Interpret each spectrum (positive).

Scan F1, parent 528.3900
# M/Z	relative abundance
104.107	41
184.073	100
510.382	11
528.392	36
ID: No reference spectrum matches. Candidate ion formulas, none certain: C28H55N3O4P+ (score 0.08, explains 94%). Losses from the precursor: H2O to 510.382. Fragments with one fitting formula: 104.107 C5H14NO+. Often a marker: 104.107 (choline); isomers are possible. RT 466 s.

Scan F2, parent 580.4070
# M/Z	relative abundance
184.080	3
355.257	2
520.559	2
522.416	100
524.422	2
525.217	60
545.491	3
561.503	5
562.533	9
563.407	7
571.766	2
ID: Tentative composition C28H59N3O7P+. This scan alone may not settle the call. RT 472 s.

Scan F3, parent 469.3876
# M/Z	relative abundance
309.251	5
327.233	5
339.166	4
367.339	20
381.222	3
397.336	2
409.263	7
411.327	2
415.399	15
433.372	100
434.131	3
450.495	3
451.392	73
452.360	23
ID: Tentative composition C28H53O5+. This scan alone may not settle the call. RT 446 s.

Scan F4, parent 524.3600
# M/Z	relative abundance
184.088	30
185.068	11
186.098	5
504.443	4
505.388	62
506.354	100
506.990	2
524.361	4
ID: Tentative composition C26H53NO7P+. What was isolated is the M+2 isotope of that ion. RT 468 s.

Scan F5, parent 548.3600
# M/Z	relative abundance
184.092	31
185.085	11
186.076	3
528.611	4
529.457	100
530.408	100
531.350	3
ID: Tentative composition C28H53NO7P+. What was isolated is the M+2 isotope of that ion. RT 440 s.

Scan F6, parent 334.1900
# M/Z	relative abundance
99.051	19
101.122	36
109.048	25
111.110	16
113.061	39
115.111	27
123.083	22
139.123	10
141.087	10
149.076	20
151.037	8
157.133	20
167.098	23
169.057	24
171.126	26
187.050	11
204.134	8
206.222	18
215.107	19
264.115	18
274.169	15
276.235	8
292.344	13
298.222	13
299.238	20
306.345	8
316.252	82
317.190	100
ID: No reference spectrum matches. No formula scored well. Losses from the precursor: C2H4O2 to 274.169. Fragments with one fitting formula: 157.133 C8H17N2O+, 139.123 C8H15N2+. RT 445 s.

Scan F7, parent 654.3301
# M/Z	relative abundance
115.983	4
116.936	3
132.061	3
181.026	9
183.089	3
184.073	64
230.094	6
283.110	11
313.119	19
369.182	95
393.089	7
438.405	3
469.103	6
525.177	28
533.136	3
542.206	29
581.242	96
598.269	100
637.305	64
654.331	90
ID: Tentative composition C33H54NO8P2+. This scan alone may not settle the call. RT 476 s.
Annotated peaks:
- 181.026 C5H10O5P+
- 184.073 C5H15NO4P+
- 230.094 C10H17NO3P+
- 313.119 C15H22O5P+
- 369.182 C19H30O5P+
- 525.177 C25H35O8P2+ loss of C8H19N
- 542.206 C25H38NO8P2+ loss of C8H16
- 581.242 C29H43O8P2+ loss of C4H11N
- 598.269 C29H46NO8P2+ loss of C4H8
- 637.305 C33H51O8P2+ loss of NH3
- 654.331 C33H54NO8P2+ (precursor)

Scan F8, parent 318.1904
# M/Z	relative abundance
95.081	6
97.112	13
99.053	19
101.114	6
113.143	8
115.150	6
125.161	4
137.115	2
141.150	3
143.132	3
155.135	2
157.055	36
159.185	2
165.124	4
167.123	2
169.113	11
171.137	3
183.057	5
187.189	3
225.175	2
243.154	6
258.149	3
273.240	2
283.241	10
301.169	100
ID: Composition C15H28NO6+; not identified further. This scan alone may not settle the call. Much of the strong signal is not assigned to this ion. RT 449 s.

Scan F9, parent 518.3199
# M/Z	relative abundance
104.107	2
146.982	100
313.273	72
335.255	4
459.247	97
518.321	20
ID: A weak lead: LPC 16:0, C24H50NO7P, [M+Na]+. RT 436 s.
Annotated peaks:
- 146.982 C2H5NaO4P+
- 313.273 C19H37O3+
- 459.247 C21H41NaO7P+ loss of C3H9N
- 518.321 C24H50NNaO7P+ (precursor)

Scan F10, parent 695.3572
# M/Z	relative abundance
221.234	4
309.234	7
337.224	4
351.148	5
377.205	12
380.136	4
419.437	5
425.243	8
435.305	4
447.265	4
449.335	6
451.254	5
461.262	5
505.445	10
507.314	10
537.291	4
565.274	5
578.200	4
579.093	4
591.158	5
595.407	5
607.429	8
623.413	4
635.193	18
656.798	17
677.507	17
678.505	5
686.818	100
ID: Tentative composition C35H57N2O8P2+. This ion alone may not settle the call. RT 478 s.

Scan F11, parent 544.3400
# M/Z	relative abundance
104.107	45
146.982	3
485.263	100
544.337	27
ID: Probably LPC 20:4, C28H50NO7P, as [M+H]+. RT 467 s.
Annotated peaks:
- 104.107 C5H14NO+
- 485.263 C25H42O7P+ loss of C3H9N
- 544.337 C28H51NO7P+ (precursor)

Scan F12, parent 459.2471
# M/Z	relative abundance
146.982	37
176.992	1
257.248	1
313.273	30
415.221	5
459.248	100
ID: [M+Na]+ of C21H41O7P; a weak lead is C=COP(=O)(O)OCC(O)COC(=O)CCCCCCCCCCCCCCC or something close to it. Class: Glycerophospholipids. RT 456 s.
Ranked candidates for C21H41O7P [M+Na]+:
- 0.25 C=COP(=O)(O)OCC(O)COC(=O)CCCCCCCCCCCCCCC
- 0.10 CCCCCCCCCCCCCCCC(=O)OCC(O)COP1(=O)OCCO1 (in silico)
- 0.65 none of these
Annotated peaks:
- 146.982 C2H5NaO4P+
- 313.273 C19H37O3+ loss of C2H4NaO4P
- 415.221 C19H37NaO6P+ loss of C2H4O
- 459.248 C21H41NaO7P+ (precursor)

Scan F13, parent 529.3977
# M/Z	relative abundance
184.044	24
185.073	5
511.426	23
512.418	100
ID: Tentative composition C32H53N2O4+. This scan alone may not settle the call. Much of the strong signal is not assigned to this ion. RT 473 s.

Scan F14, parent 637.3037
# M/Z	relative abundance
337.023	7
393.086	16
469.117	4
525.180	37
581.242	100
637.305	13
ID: Tentative composition C33H51O8P2+. This ion alone may not settle the call. RT 475 s.
Annotated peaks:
- 337.023 C11H15O8P2+
- 393.086 C15H23O8P2+
- 469.117 C21H27O8P2+ loss of C12H24
- 525.180 C25H35O8P2+ loss of C8H16
- 581.242 C29H43O8P2+ loss of C4H8
- 637.305 C33H51O8P2+ (precursor)

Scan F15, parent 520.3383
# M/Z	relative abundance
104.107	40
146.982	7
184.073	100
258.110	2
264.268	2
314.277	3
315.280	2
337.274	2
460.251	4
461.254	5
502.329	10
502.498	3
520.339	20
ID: C26H51NO7P+; most likely C26H50NO7P as [M+H]+. No structure assigned. Class: Glycerophospholipids. RT 433 s.
Annotated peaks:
- 104.107 C5H14NO+
- 184.073 C5H15NO4P+
- 502.329 C26H49NO6P+ loss of H2O
- 520.339 C26H51NO7P+ (precursor)

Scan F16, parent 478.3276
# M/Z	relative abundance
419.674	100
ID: Composition C24H49NO6P+; not identified further. This scan alone may not settle the call. RT 452 s.

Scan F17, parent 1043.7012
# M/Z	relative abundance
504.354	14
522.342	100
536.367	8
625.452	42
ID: Composition C52H105N2O14P2+; not identified further. This scan alone may not settle the call. Much of the strong signal is not assigned to this ion. RT 470 s.

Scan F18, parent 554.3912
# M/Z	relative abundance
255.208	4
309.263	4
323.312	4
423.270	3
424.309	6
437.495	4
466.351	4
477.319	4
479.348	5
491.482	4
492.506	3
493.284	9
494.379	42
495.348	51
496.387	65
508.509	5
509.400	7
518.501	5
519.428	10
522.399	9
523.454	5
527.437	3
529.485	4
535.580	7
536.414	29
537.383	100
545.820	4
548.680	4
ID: Tentative composition C26H57N3O7P+. This scan alone may not settle the call. RT 464 s.

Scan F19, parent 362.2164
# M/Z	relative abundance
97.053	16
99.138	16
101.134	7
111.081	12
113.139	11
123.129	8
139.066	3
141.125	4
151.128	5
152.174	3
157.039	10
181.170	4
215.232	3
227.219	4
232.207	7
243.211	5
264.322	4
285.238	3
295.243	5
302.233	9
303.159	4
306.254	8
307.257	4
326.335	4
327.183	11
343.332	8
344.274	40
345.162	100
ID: Composition C17H32NO7+; not identified further. This scan alone may not settle the call. RT 435 s.

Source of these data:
Sample origin: Homo sapiens
Instrument: LTQ Velos ETD
Sample: material: blood plasma; method: LC-MS/MS lipidomics, positive mode
Title: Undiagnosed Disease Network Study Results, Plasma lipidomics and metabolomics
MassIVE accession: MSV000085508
